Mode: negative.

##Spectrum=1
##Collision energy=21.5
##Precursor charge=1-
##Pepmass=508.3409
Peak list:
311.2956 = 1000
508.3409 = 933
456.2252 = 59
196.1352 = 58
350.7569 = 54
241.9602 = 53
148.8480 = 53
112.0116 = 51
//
A weak lead: LPE 20:0, C25H52NO7P, [M-H]-. (p = 0.51). tR 6.3 min.

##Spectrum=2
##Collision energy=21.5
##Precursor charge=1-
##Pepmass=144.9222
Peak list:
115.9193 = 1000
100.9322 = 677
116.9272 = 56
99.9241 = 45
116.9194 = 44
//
Reads as inorganic or metal-containing ion. (p = 0.80). tR 6.3 min.

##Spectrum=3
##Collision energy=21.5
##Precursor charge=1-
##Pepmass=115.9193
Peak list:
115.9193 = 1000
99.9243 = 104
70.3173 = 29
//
Reads as inorganic or metal-containing ion. A better scan would help confirm this. (p = 0.78). tR 6.3 min.

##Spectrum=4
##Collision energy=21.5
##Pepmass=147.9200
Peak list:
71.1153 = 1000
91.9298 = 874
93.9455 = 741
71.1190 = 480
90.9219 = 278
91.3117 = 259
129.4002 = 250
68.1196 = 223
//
Reads as inorganic or metal-containing ion. A better scan would help confirm this. (p = 0.78). tR 6.3 min.

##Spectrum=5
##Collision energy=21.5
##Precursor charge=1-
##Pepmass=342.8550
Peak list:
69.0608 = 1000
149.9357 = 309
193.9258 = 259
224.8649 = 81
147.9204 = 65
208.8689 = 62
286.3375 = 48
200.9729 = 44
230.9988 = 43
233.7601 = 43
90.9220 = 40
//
Reads as inorganic or metal-containing ion. (p = 0.80). tR 6.3 min.

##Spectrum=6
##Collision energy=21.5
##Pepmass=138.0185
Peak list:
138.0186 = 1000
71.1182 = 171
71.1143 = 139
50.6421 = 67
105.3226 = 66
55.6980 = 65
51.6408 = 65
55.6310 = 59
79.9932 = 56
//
Reads as inorganic or metal-containing ion. A better scan would help confirm this. (p = 0.78). tR 6.3 min.

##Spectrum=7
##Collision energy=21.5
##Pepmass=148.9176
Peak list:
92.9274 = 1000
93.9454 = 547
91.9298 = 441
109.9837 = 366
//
Reads as inorganic or metal-containing ion. (p = 0.65). tR 6.3 min.

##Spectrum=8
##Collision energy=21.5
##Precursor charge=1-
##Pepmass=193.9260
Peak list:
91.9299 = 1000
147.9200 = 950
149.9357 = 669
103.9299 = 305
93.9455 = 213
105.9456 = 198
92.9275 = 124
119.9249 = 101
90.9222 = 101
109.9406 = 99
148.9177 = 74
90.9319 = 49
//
Reads as inorganic or metal-containing ion. (p = 0.80). tR 6.3 min.

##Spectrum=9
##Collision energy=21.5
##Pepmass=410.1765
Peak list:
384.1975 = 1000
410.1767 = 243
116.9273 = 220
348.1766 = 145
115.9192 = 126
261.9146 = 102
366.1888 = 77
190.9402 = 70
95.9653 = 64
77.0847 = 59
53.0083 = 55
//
Reads as iron adduct ion (FeC17H37NO4Cl-). (p = 0.70). tR 6.4 min.

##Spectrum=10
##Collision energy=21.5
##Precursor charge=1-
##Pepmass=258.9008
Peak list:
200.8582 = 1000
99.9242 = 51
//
Reads as inorganic or metal-containing ion. A better scan would help confirm this. (p = 0.78). tR 6.4 min.

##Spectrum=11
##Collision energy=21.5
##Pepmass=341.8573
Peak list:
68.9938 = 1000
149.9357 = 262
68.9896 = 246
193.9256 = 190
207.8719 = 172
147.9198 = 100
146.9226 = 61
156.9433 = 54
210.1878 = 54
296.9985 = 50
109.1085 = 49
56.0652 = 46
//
Reads as inorganic or metal-containing ion. A better scan would help confirm this. (p = 0.78). tR 6.4 min.

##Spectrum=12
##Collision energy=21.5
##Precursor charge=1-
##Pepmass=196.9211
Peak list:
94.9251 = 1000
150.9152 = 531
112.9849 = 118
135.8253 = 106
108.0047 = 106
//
Reads as inorganic or metal-containing ion. (p = 0.65). tR 6.4 min.

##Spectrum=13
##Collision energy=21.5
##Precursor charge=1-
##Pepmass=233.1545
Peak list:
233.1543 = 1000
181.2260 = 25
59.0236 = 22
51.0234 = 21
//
Tentative composition C15H21O2-. tR 6.4 min.

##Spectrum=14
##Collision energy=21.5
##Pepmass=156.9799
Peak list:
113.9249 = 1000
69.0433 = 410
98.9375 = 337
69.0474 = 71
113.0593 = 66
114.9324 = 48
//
Reads as inorganic or metal-containing ion. (p = 0.80). tR 6.4 min.

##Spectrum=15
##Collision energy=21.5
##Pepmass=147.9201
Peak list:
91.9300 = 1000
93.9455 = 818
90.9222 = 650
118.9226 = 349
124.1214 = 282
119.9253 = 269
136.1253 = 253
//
Reads as inorganic or metal-containing ion. (p = 0.80). tR 6.5 min.

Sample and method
Sample origin: Solanum lycopersicum
Instrument: Thermo Q Exactive Plus Orbitrap
Study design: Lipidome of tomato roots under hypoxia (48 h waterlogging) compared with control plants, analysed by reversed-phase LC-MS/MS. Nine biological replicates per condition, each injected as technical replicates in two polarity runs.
Treatment: control (no waterlogging)
Method: C30 reversed phase, negative mode
Strain: Moneymaker
Extract: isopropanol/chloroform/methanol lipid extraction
Material: roots
Data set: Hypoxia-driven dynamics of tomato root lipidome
